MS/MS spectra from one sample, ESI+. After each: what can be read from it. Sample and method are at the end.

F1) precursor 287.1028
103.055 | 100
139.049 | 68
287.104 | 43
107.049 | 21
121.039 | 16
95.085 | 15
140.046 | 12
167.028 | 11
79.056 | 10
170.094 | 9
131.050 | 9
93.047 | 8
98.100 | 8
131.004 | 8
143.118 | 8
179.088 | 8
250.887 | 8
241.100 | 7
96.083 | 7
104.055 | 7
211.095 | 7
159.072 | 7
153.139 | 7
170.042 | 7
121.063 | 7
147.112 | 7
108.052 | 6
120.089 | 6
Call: Likely formula C15H14N2O4 ([M+H]+, ion C15H15N2O4+). tR 2.3 min.

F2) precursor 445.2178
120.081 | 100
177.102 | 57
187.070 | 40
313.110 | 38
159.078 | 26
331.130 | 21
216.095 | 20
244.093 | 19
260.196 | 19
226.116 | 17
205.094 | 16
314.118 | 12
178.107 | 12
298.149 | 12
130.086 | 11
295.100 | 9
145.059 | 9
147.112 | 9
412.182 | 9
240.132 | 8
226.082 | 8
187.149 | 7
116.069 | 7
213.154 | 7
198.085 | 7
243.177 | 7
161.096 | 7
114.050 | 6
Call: Small ions: 130.086 C6H12NO2+, 120.081 C8H10N+. tR 3.1 min.

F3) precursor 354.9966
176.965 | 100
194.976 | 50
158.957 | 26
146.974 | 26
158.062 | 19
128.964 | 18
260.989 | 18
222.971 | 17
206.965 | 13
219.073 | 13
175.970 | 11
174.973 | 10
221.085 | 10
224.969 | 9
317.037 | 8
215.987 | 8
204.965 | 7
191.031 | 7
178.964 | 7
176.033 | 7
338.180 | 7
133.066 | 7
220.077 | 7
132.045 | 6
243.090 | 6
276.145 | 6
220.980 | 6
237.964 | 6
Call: Unassigned. tR 0.8 min.

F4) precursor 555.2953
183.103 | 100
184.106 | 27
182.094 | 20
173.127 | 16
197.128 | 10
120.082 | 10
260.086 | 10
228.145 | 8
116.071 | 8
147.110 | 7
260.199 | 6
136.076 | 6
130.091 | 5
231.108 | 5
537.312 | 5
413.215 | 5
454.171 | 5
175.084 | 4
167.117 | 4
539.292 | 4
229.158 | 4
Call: Small ions: 136.076 C8H10NO+, 116.071 C5H10NO2+. tR 3.2 min.

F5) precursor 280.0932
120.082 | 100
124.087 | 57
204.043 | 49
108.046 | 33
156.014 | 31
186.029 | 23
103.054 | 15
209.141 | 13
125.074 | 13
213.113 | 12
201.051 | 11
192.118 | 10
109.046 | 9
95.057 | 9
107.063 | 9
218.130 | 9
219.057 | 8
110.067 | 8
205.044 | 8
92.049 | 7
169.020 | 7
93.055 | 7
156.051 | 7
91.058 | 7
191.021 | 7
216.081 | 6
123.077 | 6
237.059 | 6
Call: Small ions: 120.082 C8H10N+, 103.054 C8H7+, 93.055 C3H9O3+, 92.049 C6H6N+. tR 2.7 min.

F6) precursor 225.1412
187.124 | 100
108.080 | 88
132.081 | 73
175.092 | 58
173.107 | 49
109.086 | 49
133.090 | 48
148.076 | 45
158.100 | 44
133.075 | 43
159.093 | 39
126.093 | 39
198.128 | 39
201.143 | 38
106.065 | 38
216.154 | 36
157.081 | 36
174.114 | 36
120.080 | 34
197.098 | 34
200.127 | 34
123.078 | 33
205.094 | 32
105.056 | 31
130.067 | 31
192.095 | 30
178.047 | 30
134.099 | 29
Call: Small ions: 106.065 C7H8N+. tR 3.2 min.

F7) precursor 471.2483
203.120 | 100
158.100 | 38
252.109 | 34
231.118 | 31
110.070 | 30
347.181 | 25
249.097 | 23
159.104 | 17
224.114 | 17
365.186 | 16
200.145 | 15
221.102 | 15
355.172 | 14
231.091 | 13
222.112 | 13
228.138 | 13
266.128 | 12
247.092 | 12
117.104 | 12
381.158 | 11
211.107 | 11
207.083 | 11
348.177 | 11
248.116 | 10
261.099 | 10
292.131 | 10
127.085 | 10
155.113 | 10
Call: Not annotated. tR 2.7 min.

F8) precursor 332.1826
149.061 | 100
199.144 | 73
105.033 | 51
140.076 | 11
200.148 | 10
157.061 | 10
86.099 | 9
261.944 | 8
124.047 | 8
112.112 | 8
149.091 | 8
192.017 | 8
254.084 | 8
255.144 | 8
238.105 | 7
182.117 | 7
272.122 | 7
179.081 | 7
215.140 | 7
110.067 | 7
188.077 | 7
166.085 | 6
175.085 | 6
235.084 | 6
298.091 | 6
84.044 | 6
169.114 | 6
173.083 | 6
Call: Small ions: 157.061 C6H9N2O3+, 112.112 C7H14N+. tR 0.7 min.

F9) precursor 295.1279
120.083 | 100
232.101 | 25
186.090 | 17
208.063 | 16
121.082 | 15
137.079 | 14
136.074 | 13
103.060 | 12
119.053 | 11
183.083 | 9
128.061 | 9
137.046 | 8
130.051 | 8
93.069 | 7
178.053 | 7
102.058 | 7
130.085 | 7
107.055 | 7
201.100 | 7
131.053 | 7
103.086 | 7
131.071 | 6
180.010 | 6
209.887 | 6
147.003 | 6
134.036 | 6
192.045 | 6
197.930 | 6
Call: Composition C14H19N2O5+; not identified further. Much of the strong signal is not assigned to this ion. tR 1.3 min.

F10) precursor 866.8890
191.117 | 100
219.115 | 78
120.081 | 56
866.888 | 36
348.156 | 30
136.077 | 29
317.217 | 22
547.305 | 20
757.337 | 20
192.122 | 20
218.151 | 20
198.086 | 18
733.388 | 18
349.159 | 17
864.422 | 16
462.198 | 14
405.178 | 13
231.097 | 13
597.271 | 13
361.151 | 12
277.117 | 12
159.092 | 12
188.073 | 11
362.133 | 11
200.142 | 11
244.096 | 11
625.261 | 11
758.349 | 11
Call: Small ions: 159.092 C10H11N2+, 120.081 C8H10N+. tR 3.7 min.

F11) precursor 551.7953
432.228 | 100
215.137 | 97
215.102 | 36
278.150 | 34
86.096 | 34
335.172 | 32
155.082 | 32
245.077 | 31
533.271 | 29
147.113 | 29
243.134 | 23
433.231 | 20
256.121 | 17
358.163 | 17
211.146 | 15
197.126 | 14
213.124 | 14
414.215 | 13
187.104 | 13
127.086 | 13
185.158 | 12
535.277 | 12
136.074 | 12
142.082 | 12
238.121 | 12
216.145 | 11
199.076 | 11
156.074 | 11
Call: Small ions: 155.082 C7H11N2O2+, 147.113 C6H15N2O2+, 127.086 C6H11N2O+, 86.096 C5H12N+. tR 3.1 min.

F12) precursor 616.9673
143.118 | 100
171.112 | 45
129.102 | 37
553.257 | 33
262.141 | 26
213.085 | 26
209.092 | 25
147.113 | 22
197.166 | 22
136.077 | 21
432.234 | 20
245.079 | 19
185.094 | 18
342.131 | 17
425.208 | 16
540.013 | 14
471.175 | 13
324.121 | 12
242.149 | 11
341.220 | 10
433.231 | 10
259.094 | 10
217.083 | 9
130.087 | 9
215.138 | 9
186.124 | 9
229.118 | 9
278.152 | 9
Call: Small ions: 147.113 C6H15N2O2+, 143.118 C7H15N2O+, 130.087 C6H12NO2+. tR 3.1 min.

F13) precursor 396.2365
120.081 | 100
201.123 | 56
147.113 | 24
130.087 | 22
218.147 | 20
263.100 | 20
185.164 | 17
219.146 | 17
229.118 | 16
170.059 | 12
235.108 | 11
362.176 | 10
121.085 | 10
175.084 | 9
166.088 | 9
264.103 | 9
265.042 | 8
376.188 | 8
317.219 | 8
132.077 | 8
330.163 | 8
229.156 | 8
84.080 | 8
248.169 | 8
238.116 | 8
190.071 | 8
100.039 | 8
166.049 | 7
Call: Small ions: 130.087 C6H12NO2+, 120.081 C8H10N+. tR 3.2 min.

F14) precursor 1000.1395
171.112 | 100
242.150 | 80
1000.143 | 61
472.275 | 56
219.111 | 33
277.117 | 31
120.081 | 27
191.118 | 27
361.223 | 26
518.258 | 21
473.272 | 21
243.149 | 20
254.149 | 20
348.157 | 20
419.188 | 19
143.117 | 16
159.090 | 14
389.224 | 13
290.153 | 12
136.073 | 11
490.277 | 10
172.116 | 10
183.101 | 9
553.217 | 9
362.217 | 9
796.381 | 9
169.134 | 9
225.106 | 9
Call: Small ions: 169.134 C9H17N2O+, 120.081 C8H10N+. tR 4.5 min.

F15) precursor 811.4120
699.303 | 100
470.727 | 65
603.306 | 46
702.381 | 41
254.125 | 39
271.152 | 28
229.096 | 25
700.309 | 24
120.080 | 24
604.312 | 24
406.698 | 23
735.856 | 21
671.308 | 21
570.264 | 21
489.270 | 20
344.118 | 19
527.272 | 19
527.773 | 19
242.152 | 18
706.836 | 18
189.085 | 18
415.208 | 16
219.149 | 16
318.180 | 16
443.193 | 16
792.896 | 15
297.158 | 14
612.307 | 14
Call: Small ions: 120.080 C8H10N+. tR 3.6 min.

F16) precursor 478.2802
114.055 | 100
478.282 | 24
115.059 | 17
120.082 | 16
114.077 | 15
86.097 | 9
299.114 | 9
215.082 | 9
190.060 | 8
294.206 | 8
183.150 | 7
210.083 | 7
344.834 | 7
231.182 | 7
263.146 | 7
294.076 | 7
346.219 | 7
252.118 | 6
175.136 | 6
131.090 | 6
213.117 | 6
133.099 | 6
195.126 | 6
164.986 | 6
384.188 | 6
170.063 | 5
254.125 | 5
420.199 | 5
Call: Small ions: 114.055 C5H8NO2+, 86.097 C5H12N+. tR 3.7 min.

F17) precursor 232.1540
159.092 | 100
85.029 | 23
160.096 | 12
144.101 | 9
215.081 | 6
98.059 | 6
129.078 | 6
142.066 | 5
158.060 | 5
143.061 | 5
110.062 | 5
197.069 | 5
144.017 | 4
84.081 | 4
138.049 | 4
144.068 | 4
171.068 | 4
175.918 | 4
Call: Fragments: 144.101 C7H14NO2+, 85.029 C4H5O2+, 84.081 C5H10N+. Best ion formula, uncertain: C11H22NO4+. Much of the strong signal is not assigned to this ion. tR 0.6 min.

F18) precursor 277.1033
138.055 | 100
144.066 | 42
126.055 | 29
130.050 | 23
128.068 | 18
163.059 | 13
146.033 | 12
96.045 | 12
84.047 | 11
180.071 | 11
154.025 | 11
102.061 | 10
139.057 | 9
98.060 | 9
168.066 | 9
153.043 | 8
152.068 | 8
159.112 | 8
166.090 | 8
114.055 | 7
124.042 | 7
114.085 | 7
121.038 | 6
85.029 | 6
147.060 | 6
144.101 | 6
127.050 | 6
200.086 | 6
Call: Assigned ions: 144.066 C6H10NO3+, 138.055 C7H8NO2+. Best ion formula, uncertain: C10H17N2O7+. tR 0.4 min.

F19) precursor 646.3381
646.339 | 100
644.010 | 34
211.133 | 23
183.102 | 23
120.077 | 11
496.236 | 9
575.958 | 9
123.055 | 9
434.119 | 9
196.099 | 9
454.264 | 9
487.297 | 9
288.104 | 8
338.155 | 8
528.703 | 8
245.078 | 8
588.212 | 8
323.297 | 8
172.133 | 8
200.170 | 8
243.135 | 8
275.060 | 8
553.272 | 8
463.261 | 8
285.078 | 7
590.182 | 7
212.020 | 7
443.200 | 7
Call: Small ions: 172.133 C9H18NO2+, 123.055 C6H7N2O+. tR 5.4 min.

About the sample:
Organism: Mus musculus
Instrument: impact
Study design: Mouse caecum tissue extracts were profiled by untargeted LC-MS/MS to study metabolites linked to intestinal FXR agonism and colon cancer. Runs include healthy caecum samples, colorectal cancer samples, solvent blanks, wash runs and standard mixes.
Sample metadata: health: healthy; method: C18 RP-UHPLC, Bruker Maxis Impact, positive ESI; material: caecum tissue; extract: methanol-water (1:1)
Study: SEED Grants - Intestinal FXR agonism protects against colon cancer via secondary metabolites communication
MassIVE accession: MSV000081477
